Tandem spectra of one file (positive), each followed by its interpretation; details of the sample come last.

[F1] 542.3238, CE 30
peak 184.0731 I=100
Composition C28H49NO7P+; not identified further. Eluted at 1.6 min.

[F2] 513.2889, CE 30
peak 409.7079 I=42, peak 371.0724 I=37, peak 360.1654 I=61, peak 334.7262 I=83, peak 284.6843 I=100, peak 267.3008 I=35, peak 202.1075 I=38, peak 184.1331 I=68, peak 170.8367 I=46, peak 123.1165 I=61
Ion formula probably C26H42NO9+. What was isolated is the M+1 isotope of that ion. Eluted at 1.6 min.

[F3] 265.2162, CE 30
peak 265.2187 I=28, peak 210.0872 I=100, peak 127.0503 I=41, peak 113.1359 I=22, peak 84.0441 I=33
Ion formula probably C17H29O2+. A better scan would help confirm this. Much of the strong signal is not assigned to this ion. The spectrum may be mixed. Eluted at 1.6 min.

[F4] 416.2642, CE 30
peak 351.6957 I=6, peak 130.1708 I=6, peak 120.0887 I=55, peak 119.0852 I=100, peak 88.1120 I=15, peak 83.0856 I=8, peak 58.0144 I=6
Fragments with one fitting formula: 119.0852 C9H11+, 88.1120 C5H14N+, 83.0856 C6H11+. The spectrum may be mixed. Eluted at 1.6 min.

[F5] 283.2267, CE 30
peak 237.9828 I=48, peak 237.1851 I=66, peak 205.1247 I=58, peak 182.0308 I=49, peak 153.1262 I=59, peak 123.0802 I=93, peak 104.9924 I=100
Precursor loses C2H6O to 237.1851. Ion formula probably C17H31O3+. A better scan would help confirm this. The spectrum may be mixed. Eluted at 1.6 min.

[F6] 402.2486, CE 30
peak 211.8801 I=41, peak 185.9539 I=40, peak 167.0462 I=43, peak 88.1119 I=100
Ion formula probably C20H36NO7+. A better scan would help confirm this. Much of the strong signal is not assigned to this ion. The spectrum may be mixed. Eluted at 1.6 min.

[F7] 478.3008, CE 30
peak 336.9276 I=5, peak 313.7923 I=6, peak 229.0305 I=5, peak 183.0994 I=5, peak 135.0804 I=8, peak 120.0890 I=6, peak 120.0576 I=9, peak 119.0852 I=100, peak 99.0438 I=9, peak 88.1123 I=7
Fragments with one fitting formula: 135.0804 C9H11O+, 119.0852 C9H11+, 99.0438 C5H7O2+, 88.1123 C5H14N+. The spectrum may be mixed. Eluted at 1.6 min.

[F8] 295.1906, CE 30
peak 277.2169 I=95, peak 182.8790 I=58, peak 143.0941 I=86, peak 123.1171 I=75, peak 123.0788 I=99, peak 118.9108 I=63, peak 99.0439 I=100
Composition C17H27O4+; not identified further. A better scan would help confirm this. The spectrum may be mixed. Eluted at 1.6 min.

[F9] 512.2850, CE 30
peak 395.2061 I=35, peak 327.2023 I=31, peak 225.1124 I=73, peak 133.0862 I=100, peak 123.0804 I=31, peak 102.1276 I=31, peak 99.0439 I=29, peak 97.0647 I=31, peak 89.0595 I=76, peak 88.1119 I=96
Assigned ions: 225.1124 C12H17O4+, 133.0862 C6H13O3+, 89.0595 C4H9O2+. Ion formula probably C26H42NO9+. Eluted at 1.6 min.

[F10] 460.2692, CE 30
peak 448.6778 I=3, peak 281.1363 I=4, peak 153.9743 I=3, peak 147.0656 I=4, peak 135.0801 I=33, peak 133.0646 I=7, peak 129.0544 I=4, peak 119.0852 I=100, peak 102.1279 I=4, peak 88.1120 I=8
Ion formula probably C26H38NO6+. A better scan would help confirm this. Eluted at 1.6 min.

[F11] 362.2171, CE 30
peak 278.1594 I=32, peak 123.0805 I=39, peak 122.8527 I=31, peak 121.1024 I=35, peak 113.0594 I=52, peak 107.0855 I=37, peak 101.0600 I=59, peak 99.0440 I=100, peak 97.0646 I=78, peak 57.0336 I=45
Composition C17H32NO7+; not identified further. A better scan would help confirm this. Eluted at 1.6 min.

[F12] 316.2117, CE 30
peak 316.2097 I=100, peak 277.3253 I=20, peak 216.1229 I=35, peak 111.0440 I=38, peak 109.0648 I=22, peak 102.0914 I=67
Fragment formulas: 216.1229 C10H18NO4+, 111.0440 C6H7O2+, 109.0648 C7H9O+, 102.0914 C5H12NO+. Ion formula probably C16H30NO5+. Eluted at 1.6 min.
Candidates for C16H29NO5 [M+H]+, with the chance of each: COC(=O)CCC(=O)OCCN1C(C)(C)CC(O)CC1(C)C, p=26%; something else, p=74%

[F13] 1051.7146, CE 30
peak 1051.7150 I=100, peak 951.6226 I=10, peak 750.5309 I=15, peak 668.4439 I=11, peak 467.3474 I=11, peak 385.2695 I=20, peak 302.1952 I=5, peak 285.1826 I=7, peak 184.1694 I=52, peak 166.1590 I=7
Fragments with one fitting formula: 166.1590 C11H20N+. Eluted at 1.6 min.

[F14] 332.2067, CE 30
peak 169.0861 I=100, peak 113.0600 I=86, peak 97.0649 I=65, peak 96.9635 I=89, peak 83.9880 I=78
Main product ions: 169.0861 C9H13O3+, 113.0600 C6H9O2+, 97.0649 C6H9O+. Ion formula probably C16H30NO6+. Eluted at 1.6 min.

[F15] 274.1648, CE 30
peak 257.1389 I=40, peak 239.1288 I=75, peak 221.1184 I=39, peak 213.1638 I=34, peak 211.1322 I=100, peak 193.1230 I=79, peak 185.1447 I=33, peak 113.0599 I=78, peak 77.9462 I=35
Precursor loses NH3 to 257.1389. Composition C13H24NO5+; not identified further. A better scan would help confirm this. Eluted at 1.6 min.

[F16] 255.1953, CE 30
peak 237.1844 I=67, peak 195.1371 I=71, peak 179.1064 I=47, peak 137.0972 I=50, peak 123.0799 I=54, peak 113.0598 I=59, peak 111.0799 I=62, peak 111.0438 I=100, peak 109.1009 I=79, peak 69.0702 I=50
Precursor loses H2O to 237.1844. Main product ions: 237.1844 C15H25O2+, 195.1371 C12H19O2+, 113.0598 C6H9O2+, 111.0799 C7H11O+, 111.0438 C6H7O2+, 109.1009 C8H13+. Ion C15H27O3+, likely [M+H]+ of C15H26O3; structure open. The spectrum may be mixed. Eluted at 1.7 min.

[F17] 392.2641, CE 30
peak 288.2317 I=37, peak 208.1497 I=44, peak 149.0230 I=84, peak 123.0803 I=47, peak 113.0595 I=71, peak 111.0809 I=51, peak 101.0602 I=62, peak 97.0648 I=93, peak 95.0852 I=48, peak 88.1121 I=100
Assigned ions: 149.0230 C8H5O3+, 113.0595 C6H9O2+, 111.0809 C7H11O+, 101.0602 C5H9O2+, 97.0648 C6H9O+, 88.1121 C5H14N+. Ion formula probably C19H38NO7+. The spectrum may be mixed. Eluted at 1.7 min.

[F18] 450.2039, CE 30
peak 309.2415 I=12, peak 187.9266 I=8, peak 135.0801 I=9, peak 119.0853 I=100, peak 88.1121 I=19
Tentative formulas, best first: C23H33NO6P+ 0.53; C24H33ClNO5+ 0.08. Assuming C23H33NO6P+: fragment formulas: 135.0801 C9H11O+, 119.0853 C9H11+, 88.1121 C5H14N+. The spectrum may be mixed. Eluted at 1.7 min.

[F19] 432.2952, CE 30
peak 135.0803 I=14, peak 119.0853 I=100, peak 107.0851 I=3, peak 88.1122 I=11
Tentative formulas, best first: C22H42NO7+ 0.90. Assuming C22H42NO7+: peaks explained: 135.0803 C9H11O+, 119.0853 C9H11+, 88.1122 C5H14N+. The spectrum may be mixed. Eluted at 1.7 min.

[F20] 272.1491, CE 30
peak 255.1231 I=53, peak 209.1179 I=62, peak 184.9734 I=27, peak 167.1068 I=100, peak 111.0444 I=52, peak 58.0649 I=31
Precursor loses NH3 to 255.1231. Peaks explained: 255.1231 C13H19O5+, 167.1068 C10H15O2+, 111.0444 C6H7O2+. Ion formula probably C13H22NO5+. The spectrum may be mixed. Eluted at 1.7 min.

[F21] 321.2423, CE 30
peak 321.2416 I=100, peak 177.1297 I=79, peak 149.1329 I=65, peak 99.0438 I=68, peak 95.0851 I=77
Composition C20H33O3+; not identified further. The spectrum may be mixed. Eluted at 1.7 min.
Candidates for C20H32O3 [M+H]+, with the chance of each: CC1=CCCC2(C)OC2CCC(C)=CC(O)C(=C(C)CO)CC1, p=14%; C=CCC1(C)CCCC2(C(C)=O)CCC3(OCC(C)(C)CO3)C12, p=5%; CC1(C)C(O)CCC2(C)C1CCC13CC4CC(OC4(C)C1O)C23, p=4%; something else, p=77%

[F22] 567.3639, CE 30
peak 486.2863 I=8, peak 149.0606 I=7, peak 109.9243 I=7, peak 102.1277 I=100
Ion formula probably C30H51N2O8+. A better scan would help confirm this. Eluted at 1.7 min.

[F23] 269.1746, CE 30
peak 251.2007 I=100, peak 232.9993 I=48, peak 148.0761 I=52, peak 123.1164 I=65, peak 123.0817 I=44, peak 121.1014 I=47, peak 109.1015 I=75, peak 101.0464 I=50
Precursor loses C6H10O4 to 123.1164. Ion formula probably C15H25O4+. A better scan would help confirm this. Much of the strong signal is not assigned to this ion. The spectrum may be mixed. Eluted at 1.7 min.

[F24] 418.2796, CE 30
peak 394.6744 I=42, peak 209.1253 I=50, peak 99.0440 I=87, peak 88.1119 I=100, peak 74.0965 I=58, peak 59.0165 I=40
Composition C21H40NO7+; not identified further. A better scan would help confirm this. The spectrum may be mixed. Eluted at 1.7 min.

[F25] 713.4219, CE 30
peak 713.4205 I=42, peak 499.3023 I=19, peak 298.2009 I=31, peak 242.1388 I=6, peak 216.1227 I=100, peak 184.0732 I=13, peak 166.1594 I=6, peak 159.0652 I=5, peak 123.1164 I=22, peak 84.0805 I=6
Fragments: 298.2009 C16H28NO4+, 242.1388 C12H20NO4+, 216.1227 C10H18NO4+, 123.1164 C9H15+. Ion formula probably C36H61N2O12+. Eluted at 1.7 min.

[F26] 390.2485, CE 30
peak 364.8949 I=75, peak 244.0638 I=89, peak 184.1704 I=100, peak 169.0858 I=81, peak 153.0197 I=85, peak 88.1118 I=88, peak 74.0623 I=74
Ion formula probably C19H36NO7+. A better scan would help confirm this. Eluted at 1.7 min.

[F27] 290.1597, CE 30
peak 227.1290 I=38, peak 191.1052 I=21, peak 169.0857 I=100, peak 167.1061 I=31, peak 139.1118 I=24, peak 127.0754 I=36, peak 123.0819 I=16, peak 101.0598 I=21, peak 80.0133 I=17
Fragments: 169.0857 C9H13O3+, 167.1061 C10H15O2+, 139.1118 C9H15O+, 127.0754 C7H11O2+, 101.0598 C5H9O2+. Ion C13H24NO6+, likely [M+NH4]+ of C13H20O6; structure open. Eluted at 1.7 min.
Candidates for C13H20O6 [M+NH4]+, with the chance of each: 6,8-dioxotridecanedioic acid, O=C(O)CCCCC(=O)CC(=O)CCCCC(=O)O, p=5%; CCC1CC(=O)OC(C)CC(=O)OC(C)CC(=O)O1, p=3%; CC(C)(CC(=O)CC(=O)CC(C)(C)C(=O)O)C(=O)O (in silico), p=3%; something else, p=89%

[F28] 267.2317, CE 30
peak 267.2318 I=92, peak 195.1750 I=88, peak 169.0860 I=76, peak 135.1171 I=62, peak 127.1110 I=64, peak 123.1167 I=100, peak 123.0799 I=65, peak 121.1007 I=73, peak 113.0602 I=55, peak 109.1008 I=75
Composition C17H31O2+; not identified further. A better scan would help confirm this. The spectrum may be mixed. Eluted at 1.7 min.
Candidates for C17H30O2 [M+H]+, with the chance of each: Hydroprene, CCOC(=O)C=C(C)C=CCC(C)CCCC(C)C, p=31%; CC(C)C1OCC(C)C2(CC3CCC2(C)C3(C)C)O1, p=4%; something else, p=65%

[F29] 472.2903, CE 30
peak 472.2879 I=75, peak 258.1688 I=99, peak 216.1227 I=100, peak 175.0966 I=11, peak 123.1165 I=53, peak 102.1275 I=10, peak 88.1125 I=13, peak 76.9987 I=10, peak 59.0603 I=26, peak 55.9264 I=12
Tentative formulas, best first: C24H42NO8+ 0.85. Assuming C24H42NO8+: peaks explained: 258.1688 C13H24NO4+, 216.1227 C10H18NO4+. Eluted at 1.7 min.

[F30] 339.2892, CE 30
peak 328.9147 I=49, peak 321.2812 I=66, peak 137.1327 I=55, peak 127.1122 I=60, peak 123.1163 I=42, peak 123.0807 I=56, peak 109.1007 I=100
Ion formula probably C21H39O3+. The spectrum may be mixed. Eluted at 1.7 min.

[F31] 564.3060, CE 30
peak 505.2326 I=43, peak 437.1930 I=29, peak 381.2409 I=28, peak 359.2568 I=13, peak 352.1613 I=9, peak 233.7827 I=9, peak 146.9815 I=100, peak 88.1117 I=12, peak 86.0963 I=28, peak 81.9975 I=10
Precursor loses C3H9N to 505.2326. Fragment formulas: 505.2326 C25H39NaO7P+, 381.2409 C25H33O3+, 146.9815 C2H5NaO4P+, 86.0963 C5H12N+. Tentatively the lipid LPC 20:5 (C28H48NO7P, [M+Na]+). Eluted at 1.7 min.

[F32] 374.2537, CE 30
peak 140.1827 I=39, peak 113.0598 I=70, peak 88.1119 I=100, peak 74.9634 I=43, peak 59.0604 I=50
Ion formula probably C19H36NO6+. A better scan would help confirm this. The spectrum may be mixed. Eluted at 1.7 min.

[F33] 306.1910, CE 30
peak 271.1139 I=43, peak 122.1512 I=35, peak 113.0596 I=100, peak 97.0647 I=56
Assigned ions: 113.0596 C6H9O2+, 97.0647 C6H9O+. Ion formula probably C14H28NO6+. Eluted at 1.7 min.

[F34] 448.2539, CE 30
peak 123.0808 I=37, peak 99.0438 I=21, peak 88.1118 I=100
Ion formula probably C21H38NO9+. Another ion of the same compound would help confirm this. The spectrum may be mixed. Eluted at 1.7 min.

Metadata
MS platform: Thermo Orbitrap ID-X Tribrid
Study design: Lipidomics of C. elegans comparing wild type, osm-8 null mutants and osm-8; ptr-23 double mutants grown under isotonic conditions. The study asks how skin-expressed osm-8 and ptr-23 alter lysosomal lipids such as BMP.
Method: positive mode lipidomics, C18
Run type: pooled QC
Sample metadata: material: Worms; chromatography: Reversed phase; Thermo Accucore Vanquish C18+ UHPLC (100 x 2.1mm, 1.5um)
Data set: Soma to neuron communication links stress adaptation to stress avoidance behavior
